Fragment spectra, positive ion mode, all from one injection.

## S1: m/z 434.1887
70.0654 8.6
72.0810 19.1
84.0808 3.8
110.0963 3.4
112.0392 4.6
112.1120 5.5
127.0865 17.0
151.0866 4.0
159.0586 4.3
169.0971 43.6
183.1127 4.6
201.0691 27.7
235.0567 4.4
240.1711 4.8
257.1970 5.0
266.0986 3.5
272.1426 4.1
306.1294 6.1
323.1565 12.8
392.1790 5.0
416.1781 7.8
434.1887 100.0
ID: C17H32N5O4S2+; most likely C17H31N5O4S2 as [M+H]+. No structure assigned. Class: Carboxylic acids and derivatives. Estimated probability 0.87. Retention 24 s.
Assigned peaks: 70.0654: C4H8N+; 72.0810: C4H10N+; 84.0808: C5H10N+; 110.0963: C7H12N+; 112.0392: C5H6NO2+; 112.1120: C7H14N+; 127.0865: C6H11N2O+; 151.0866: C8H11N2O+; 159.0586: C6H11N2OS+; 169.0971: C8H13N2O2+; 183.1127: C9H15N2O2+; 240.1711: C12H22N3O2+; 257.1970: C12H25N4O2+; 266.0986: C9H20N3O2S2+; 272.1426: C12H22N3O2S+; 306.1294: C12H24N3O2S2+; 323.1565: C12H27N4O2S2+; 392.1790: C15H30N5O3S2+; 416.1781: C17H30N5O3S2+; 434.1887: C17H32N5O4S2+ precursor

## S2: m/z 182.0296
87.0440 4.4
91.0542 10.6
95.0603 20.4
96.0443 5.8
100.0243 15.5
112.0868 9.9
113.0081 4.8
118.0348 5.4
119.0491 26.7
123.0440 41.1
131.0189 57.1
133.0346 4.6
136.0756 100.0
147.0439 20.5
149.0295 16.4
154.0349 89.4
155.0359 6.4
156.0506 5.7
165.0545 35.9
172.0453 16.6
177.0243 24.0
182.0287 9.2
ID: Likely inorganic or metal-containing ion. This scan alone may not settle the call. Estimated probability 0.51. Retention 25 s.

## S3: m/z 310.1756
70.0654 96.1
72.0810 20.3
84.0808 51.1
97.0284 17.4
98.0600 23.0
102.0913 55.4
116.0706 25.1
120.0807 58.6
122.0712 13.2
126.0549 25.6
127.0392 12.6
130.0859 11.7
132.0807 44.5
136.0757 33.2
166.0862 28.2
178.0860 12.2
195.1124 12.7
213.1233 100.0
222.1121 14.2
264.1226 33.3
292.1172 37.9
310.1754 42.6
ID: Tentatively Pro-Pro-Pro, O=C(O)C1CCCN1C(=O)C1CCCN1C(=O)C1CCCN1 or a related isomer (C15H23N3O4, [M+H]+). Estimated probability 0.64. Retention 27 s.
Assigned peaks: 70.0654: C4H8N+; 72.0810: C4H10N+; 84.0808: C5H10N+; 97.0284: C5H5O2+; 98.0600: C5H8NO+; 102.0913: C5H12NO+; 116.0706: C5H10NO2+; 120.0807: C8H10N+; 122.0712: C6H8N3+; 126.0549: C6H8NO2+; 127.0392: C6H7O3+; 130.0859: C6H12NO2+; 132.0807: C9H10N+; 136.0757: C8H10NO+; 166.0862: C9H12NO2+; 178.0860: C10H12NO2+; 195.1124: C10H15N2O2+; 213.1233: C10H17N2O3+; 222.1121: C12H16NO3+; 264.1226: C14H18NO4+; 310.1754: C15H24N3O4+ precursor
Chance of each structure for C15H23N3O4 [M+H]+: 64% Pro-Pro-Pro, O=C(O)C1CCCN1C(=O)C1CCCN1C(=O)C1CCCN1; 36% other

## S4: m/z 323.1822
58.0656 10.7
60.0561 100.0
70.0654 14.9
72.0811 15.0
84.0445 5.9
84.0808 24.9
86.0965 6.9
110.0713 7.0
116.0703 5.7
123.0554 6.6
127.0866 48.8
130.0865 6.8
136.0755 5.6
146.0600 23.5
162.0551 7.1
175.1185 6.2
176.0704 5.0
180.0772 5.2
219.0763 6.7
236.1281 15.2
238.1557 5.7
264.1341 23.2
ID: Low-mass fragments fit 136.0755 C8H10NO+, 130.0865 C6H12NO2+, 127.0866 C6H11N2O+, 123.0554 C6H7N2O+, 116.0703 C5H10NO2+, 110.0713 C5H8N3+, 86.0965 C5H12N+, 84.0808 C5H10N+, 84.0445 C4H6NO+, 72.0811 C4H10N+, 70.0654 C4H8N+, 58.0656 C3H8N+. Possible markers: 84.0808 (lysine or pipecolate immonium). Formula candidates: C14H23N6O3+ (100% of fragment height). Retention 28 s.

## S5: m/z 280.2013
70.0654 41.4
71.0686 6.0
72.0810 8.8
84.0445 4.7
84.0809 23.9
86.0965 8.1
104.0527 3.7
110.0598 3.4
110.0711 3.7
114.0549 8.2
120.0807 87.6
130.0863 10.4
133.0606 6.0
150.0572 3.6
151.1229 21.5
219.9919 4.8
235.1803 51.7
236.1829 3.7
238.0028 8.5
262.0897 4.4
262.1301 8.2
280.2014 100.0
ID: Neutral losses: CH3NO to 235.1803. Low-mass fragments fit 151.1229 C9H15N2+, 130.0863 C6H12NO2+, 120.0807 C8H10N+, 114.0549 C5H8NO2+, 86.0965 C5H12N+, 84.0809 C5H10N+, 84.0445 C4H6NO+, 72.0810 C4H10N+, 70.0654 C4H8N+. Possible markers: 120.0807 (phenylalanine immonium), 84.0809 (lysine or pipecolate immonium), 70.0654 (proline immonium). Formula candidates: C15H26N3O2+ (70% of fragment height). Retention 28 s.

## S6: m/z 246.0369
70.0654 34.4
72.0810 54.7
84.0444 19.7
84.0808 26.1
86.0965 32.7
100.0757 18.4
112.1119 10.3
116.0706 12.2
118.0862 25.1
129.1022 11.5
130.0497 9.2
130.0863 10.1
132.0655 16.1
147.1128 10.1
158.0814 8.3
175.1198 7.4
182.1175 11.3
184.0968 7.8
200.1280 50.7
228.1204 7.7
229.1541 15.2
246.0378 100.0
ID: Composition C10H9NNaO5+; not identified further. This ion alone may not settle the call. Some main peaks are unassigned, so the spectrum may be mixed. Retention 29 s.

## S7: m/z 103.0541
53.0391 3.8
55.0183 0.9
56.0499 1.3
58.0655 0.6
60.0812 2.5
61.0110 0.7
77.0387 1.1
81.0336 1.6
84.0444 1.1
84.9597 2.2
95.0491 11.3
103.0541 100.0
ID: Composition C8H7+; not identified further. This scan alone may not settle the call. Retention 29 s.

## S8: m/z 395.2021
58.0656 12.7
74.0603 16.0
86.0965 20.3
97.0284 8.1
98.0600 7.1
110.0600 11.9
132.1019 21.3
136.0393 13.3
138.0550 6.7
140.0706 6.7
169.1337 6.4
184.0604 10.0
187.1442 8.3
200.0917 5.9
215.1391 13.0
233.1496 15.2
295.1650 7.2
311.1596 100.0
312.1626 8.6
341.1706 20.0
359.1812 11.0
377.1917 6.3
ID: C16H31N2O9+; most likely C16H30N2O9 as [M+H]+. No structure assigned. Estimated probability 0.87. Retention 30 s.
Assigned peaks: 58.0656: C3H8N+; 74.0603: C3H8NO+; 86.0965: C5H12N+; 97.0284: C5H5O2+; 98.0600: C5H8NO+; 110.0600: C6H8NO+; 132.1019: C6H14NO2+; 136.0393: C7H6NO2+; 138.0550: C7H8NO2+; 140.0706: C7H10NO2+; 169.1337: C9H17N2O+; 184.0604: C8H10NO4+; 187.1442: C9H19N2O2+; 200.0917: C9H14NO4+; 215.1391: C10H19N2O3+; 233.1496: C10H21N2O4+; 295.1650: C15H23N2O4+; 311.1596: C15H23N2O5+; 341.1706: C16H25N2O6+; 359.1812: C16H27N2O7+; 377.1917: C16H29N2O8+

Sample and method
Organism: Homo sapiens
Mass spectrometer: Q Exactive
Preparation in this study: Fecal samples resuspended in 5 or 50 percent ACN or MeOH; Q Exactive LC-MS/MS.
Sample: material: feces; extract: 50% methanol
Project: Fecal characterization test dataset
Tags: feces
